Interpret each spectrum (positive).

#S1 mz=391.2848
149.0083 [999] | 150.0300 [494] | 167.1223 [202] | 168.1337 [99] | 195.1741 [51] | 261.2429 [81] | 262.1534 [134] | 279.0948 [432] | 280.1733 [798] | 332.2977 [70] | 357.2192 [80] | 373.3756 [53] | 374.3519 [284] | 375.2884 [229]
Tentative composition C24H39O4+. Much of the strong signal is not assigned to this ion. RT = 25.8 min

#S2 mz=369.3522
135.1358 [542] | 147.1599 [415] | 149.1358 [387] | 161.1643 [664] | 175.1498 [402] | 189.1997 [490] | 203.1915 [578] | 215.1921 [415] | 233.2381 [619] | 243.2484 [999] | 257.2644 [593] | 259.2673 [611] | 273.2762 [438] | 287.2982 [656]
Tentative composition C27H45+. This scan alone may not settle the call. Much of the strong signal is not assigned to this ion. RT = 25.8 min

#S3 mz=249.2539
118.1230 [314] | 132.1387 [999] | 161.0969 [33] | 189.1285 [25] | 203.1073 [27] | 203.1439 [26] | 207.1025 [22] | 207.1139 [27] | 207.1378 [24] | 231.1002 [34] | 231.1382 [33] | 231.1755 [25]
Low-mass fragments fit 132.1387 C7H18NO+, 118.1230 C6H16NO+. RT = 25.8 min

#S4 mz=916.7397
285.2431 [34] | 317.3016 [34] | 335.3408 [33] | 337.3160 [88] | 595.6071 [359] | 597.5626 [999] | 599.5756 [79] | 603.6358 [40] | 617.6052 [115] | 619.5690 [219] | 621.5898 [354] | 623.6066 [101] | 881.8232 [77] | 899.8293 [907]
Tentative composition C59H98NO6+. RT = 25.9 min.
Peak formulas, by exact mass: 595.6071: C42H77N+• | 597.5626: C41H73O2+ | 599.5756: C41H75O2+ | 617.6052: C45H77+ | 619.5690: C40H75O4+

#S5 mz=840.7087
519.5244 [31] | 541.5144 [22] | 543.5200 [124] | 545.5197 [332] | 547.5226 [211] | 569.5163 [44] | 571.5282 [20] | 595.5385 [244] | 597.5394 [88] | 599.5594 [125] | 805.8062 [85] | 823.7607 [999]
The ion is C53H94NO6+. This scan alone may not settle the call. Much of the strong signal is not assigned to this ion. RT = 25.9 min

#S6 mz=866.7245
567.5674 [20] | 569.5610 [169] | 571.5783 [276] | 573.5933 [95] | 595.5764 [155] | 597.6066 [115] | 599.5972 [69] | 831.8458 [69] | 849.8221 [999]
Tentative composition C55H96NO6+. Much of the strong signal is not assigned to this ion. RT = 25.9 min

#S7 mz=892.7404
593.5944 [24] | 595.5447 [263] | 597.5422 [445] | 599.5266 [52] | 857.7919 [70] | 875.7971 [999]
Tentative composition C57H98NO6+. Much of the strong signal is not assigned to this ion. RT = 26.0 min

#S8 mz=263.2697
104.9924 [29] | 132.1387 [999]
Tentative composition C14H35N2O2+. RT = 26.0 min.
Peak formulas, by exact mass: 132.1387: C7H18NO+

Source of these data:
Source: Homo sapiens
MS platform: LTQ Velos ETD
Method: LC-MS/MS lipidomics positive mode
Clinical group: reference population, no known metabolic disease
Material: blood plasma
Title: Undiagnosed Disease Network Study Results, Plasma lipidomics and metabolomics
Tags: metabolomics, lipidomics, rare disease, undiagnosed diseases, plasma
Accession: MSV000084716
